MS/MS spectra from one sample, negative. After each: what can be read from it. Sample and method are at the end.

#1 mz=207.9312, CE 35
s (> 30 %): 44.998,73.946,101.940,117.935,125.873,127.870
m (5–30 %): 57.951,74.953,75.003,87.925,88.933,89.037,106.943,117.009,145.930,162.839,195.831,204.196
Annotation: Likely inorganic or metal-containing ion. It comes off at 365 s.

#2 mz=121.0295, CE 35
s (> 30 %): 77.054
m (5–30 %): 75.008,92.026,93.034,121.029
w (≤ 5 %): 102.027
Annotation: Ion formula C7H5O2-; adduct and structure open. Some main peaks are unassigned, so the spectrum may be mixed. The spectrum may be mixed. It comes off at 359 s.

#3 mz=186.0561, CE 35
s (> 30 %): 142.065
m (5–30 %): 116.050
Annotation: [M-H]- of C11H9NO2; best candidate, uncertain: Indoleacrylic acid, O=C(O)C=Cc1c[nH]c2ccccc12. It comes off at 369 s.
Structure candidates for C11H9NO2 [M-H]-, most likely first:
  Indoleacrylic acid, O=C(O)C=Cc1c[nH]c2ccccc12 (0.52)
  3-amino-2-naphthoic acid, Nc1cc2ccccc2cc1C(=O)O (0.08)
  something else (0.40)
Fragment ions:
  116.050 = C8H6N-
  142.065 = C10H8N-

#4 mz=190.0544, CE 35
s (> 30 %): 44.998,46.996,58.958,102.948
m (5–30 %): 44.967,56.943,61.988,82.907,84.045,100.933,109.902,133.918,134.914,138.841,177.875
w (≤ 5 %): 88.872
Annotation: Tentatively N-acetyl-dl-methionine, CSCCC(NC(C)=O)C(=O)O or a related isomer (C7H13NO3S, [M-H]-). Some main peaks are unassigned, so the spectrum may be mixed. It comes off at 365 s.

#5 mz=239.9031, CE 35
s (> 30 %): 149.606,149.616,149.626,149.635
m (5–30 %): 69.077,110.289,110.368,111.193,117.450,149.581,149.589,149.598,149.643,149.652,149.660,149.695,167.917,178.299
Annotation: Likely inorganic or metal-containing ion. This scan alone may not settle the call. It comes off at 360 s.

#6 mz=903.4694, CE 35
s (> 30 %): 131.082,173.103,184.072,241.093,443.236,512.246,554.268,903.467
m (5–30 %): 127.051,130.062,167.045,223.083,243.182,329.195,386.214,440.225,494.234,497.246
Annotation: Ion C40H63N12O12-, likely [M-H]- of C40H64N12O12; structure open. It comes off at 363 s.
Structure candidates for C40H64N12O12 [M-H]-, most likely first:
  CC(C)CC(NC(=O)C(N)Cc1ccccc1)C(=O)NC(C)C(=O)NC(CCC(=O)O)C(=O)NCC(=O)NCC(=O)NCC(=O)NC(C(=O)NC(CCCN=C(N)N)C(=O)O)C(C)C (0.44)
  something else (0.56)
Fragment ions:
  127.051 = C5H7N2O2-
  130.062 = C4H8N3O2-
  131.082 = C5H11N2O2-
  167.045 = C7H7N2O3-
  173.103 = C6H13N4O2-
  184.072 = C7H10N3O3-
  223.083 = C9H11N4O3-
  241.093 = C9H13N4O4-
  243.182 = C11H23N4O2-
  329.195 = C17H29O6-
  386.214 = C15H28N7O5-
  903.467 = C40H63N12O12- precursor

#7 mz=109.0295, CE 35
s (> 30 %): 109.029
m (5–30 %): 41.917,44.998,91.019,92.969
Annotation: Ion C6H5O2-, likely [M-H]- of C6H6O2; structure open. It comes off at 355 s.
Structure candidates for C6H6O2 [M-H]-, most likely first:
  Catechol, Oc1ccccc1O (0.41)
  O=C1C=CCC(O)=C1 (0.04)
  something else (0.55)
Fragment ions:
  44.998 = CHO2-
  109.029 = C6H5O2- precursor

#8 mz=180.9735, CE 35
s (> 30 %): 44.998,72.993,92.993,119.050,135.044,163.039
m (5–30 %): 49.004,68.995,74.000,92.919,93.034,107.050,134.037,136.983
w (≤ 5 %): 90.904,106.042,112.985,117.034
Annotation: No confident match or formula. The spectrum may be mixed. It comes off at 353 s.

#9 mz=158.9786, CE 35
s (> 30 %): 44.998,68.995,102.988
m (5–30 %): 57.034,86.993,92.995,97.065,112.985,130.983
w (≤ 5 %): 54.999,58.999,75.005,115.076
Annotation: Probably not a sample metabolite as such: magnesium adduct ion, MgC4H2NO3Na-. It comes off at 367 s.

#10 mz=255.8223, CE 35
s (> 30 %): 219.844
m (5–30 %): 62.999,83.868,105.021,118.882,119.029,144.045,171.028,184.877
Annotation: Likely inorganic or metal-containing ion. This scan alone may not settle the call. It comes off at 372 s.

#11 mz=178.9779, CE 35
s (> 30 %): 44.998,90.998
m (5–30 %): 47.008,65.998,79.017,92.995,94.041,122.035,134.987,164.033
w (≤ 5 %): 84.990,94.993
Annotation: Neutral losses: CO2 to 134.987. It comes off at 351 s.

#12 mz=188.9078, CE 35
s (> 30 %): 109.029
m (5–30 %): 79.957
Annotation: Likely inorganic or metal-containing ion. This scan alone may not settle the call. The spectrum may be mixed. It comes off at 356 s.

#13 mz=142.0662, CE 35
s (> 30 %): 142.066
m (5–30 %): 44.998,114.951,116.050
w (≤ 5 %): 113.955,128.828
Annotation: Ion C10H8N-, likely [M-H]- of C10H9N; structure open. It comes off at 369 s.

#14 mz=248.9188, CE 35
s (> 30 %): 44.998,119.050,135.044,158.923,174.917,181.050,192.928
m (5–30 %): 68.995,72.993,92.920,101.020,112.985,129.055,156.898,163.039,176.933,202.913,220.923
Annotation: Likely inorganic or metal-containing ion. It comes off at 352 s.

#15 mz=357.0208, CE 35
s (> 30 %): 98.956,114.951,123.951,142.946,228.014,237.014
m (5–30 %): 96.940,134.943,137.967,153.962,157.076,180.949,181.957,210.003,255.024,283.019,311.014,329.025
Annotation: Likely inorganic or metal-containing ion. It comes off at 345 s.

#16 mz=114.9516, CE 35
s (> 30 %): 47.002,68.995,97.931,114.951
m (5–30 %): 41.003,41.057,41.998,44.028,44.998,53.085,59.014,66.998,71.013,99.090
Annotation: Not annotated. It comes off at 371 s.

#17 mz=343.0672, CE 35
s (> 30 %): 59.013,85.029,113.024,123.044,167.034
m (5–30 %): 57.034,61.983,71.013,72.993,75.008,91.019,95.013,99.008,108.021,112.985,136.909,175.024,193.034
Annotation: Tentatively Vanillic acid glucuronide, COc1cc(C(=O)OC2OC(C(=O)O)C(O)C(O)C2O)ccc1O or a related isomer (C14H16O10, [M-H]-). It comes off at 350 s.
Structure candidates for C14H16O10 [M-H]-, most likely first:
  Vanillic acid glucuronide, COc1cc(C(=O)OC2OC(C(=O)O)C(O)C(O)C2O)ccc1O (0.08)
  Vanillic acid 4-O-glucuronide, COc1cc(C(=O)O)ccc1OC1OC(C(=O)O)C(O)C(O)C1O (0.04)
  something else (0.88)
Fragment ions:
  57.034 = C3H5O-
  59.013 = C2H3O2-
  71.013 = C3H3O2-
  72.993 = C2HO3-
  75.008 = C2H3O3-
  85.029 = C4H5O2-
  95.013 = C5H3O2-
  99.008 = C4H3O3-
  108.021 = C6H4O2-•
  113.024 = C5H5O3-
  123.044 = C7H7O2-
  167.034 = C8H7O4-
  175.024 = C6H7O6-
  193.034 = C6H9O7-

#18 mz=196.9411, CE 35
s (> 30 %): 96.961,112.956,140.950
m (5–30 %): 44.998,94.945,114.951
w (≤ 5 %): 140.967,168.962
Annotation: Likely inorganic or metal-containing ion. It comes off at 348 s.

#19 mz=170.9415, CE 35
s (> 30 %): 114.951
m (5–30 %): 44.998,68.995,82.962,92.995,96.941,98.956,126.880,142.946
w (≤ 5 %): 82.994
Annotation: Likely inorganic or metal-containing ion. It comes off at 363 s.

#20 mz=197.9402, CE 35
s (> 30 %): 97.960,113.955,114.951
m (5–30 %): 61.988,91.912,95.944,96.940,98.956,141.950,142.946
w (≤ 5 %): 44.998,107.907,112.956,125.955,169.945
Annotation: Likely inorganic or metal-containing ion. It comes off at 348 s.

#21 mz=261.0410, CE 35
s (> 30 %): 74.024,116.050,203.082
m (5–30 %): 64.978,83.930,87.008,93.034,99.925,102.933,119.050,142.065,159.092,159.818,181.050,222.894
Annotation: Not annotated. It comes off at 347 s.

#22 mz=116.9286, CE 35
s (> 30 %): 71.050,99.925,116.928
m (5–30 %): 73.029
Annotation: Unknown. The spectrum may be mixed. It comes off at 345 s.

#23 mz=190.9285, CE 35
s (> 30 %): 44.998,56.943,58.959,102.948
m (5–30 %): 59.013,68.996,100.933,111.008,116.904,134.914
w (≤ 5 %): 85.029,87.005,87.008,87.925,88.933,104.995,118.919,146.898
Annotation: Likely inorganic or metal-containing ion. The spectrum may be mixed. It comes off at 371 s.

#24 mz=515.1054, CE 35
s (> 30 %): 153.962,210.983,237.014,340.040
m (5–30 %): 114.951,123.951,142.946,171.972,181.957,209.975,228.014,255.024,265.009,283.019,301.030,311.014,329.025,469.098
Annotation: Ranked ion formulas (unconfirmed): C22H19N4O11-, score 0.41. Neutral losses: CH2O2 to 469.098. It comes off at 346 s.

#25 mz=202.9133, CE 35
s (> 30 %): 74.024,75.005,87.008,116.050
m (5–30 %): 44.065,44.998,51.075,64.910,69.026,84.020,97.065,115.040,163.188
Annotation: Unknown. It comes off at 353 s.

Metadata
Sample origin: Homo sapiens
Instrument: Thermo Orbitrap Fusion Lumos Tribrid
Sample metadata: method: reversed-phase negative; clinical group: leukemia, short-term responder to CD19 CAR T therapy; time: day 28 after CAR T infusion; material: bone marrow serum; treatment: CD19 CAR T cell therapy; outcome: Short term responders
Data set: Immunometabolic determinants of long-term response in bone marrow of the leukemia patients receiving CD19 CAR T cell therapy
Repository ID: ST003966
